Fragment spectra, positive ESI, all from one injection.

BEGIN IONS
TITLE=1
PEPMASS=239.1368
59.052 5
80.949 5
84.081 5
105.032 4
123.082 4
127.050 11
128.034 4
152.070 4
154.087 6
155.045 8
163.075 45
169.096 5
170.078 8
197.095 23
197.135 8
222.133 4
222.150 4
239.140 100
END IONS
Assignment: Low-mass fragments fit 84.081 C5H10N+. Formula: undetermined. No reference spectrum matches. RT 11.3 min.

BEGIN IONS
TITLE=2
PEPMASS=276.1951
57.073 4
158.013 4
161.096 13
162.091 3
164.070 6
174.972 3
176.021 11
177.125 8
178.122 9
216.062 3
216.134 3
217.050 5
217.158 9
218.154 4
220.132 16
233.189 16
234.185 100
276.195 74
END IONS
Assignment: C17H26NO2+; most likely C17H25NO2 as [M+H]+. No structure assigned. (p = 0.75). RT 11.5 min.
Peaks:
- 161.096 = C11H13O+
- 164.070 = C9H10NO2+
- 178.122 = C11H16NO+ (loss of C6H10O)
- 217.158 = C15H21O+ (loss of C2H5NO)
- 218.154 = C14H20NO+ (loss of C3H6O)
- 220.132 = C13H18NO2+ (loss of C4H8)
- 233.189 = C16H25O+ (loss of HNCO)
- 234.185 = C15H24NO+ (loss of C2H2O)
- 276.195 = C17H26NO2+ (precursor)

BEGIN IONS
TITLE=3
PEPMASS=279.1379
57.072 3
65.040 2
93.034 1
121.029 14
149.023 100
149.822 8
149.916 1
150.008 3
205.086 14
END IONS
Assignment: Formula candidates: C11H23N2O4S+ (score 0.17, explains 54%). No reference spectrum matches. RT 11.6 min.

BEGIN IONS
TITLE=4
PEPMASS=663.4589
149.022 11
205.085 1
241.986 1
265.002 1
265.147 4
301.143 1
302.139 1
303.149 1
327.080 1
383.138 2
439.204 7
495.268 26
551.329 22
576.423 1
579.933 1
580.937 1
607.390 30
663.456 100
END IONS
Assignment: [M+H]+ of C42H63O4P; probably Tris(2,4-di-tert-butylphenyl)phosphate, CC(C)(C)c1ccc(OP(=O)(Oc2ccc(C(C)(C)C)cc2C(C)(C)C)Oc2ccc(C(C)(C)C)cc2C(C)(C)C)c(C(C)(C)C)c1 or a near isomer. Class: Organic phosphoric acids and derivatives. (p = 0.72). RT 11.8 min.
Candidates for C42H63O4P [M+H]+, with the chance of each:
- 38% Tris(2,4-di-tert-butylphenyl)phosphate, CC(C)(C)c1ccc(OP(=O)(Oc2ccc(C(C)(C)C)cc2C(C)(C)C)Oc2ccc(C(C)(C)C)cc2C(C)(C)C)c(C(C)(C)C)c1
- 4% tris(3,5-ditert-butylphenyl) phosphate, CC(C)(C)c1cc(OP(=O)(Oc2cc(C(C)(C)C)cc(C(C)(C)C)c2)Oc2cc(C(C)(C)C)cc(C(C)(C)C)c2)cc(C(C)(C)C)c1
- 58% other
Peaks:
- 383.138 = C22H24O4P+
- 439.204 = C26H32O4P+
- 495.268 = C30H40O4P+
- 551.329 = C34H48O4P+
- 607.390 = C38H56O4P+ (loss of C4H8)
- 663.456 = C42H64O4P+ (precursor)

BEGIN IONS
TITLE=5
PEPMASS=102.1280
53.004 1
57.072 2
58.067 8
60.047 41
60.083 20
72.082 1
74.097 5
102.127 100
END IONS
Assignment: C6H16N+; most likely C6H15N as [M+H]+. No structure assigned. RT 12.4 min.

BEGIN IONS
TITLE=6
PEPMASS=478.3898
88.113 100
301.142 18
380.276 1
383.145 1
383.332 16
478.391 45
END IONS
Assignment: Ion formula probably C29H52NO4+. Class: Steroids and steroid derivatives. (p = 0.83). RT 12.4 min.
Peaks:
- 88.113 = C5H14N+
- 383.332 = C27H43O+ (loss of C2H9NO3)
- 478.391 = C29H52NO4+ (precursor)

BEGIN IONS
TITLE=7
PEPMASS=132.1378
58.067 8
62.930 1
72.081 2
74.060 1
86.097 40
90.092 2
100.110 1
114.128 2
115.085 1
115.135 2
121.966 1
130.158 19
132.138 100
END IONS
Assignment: Ion formula probably C7H18NO+. The call may need more than this one scan. (p = 0.78). RT 12.5 min.
Peaks:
- 72.081 = C4H10N+ (loss of C3H8O)
- 86.097 = C5H12N+ (loss of C2H6O)
- 114.128 = C7H16N+ (loss of H2O)
- 132.138 = C7H18NO+ (precursor)

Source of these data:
Source: Mus musculus
Sex: female
Method: QTOF positive mode
Genotype: ABCA1/ABCG1 double knockout, RPE specific (Tyrosinase Cre)
Time: 1 year old
Material: retinal tissue
Study: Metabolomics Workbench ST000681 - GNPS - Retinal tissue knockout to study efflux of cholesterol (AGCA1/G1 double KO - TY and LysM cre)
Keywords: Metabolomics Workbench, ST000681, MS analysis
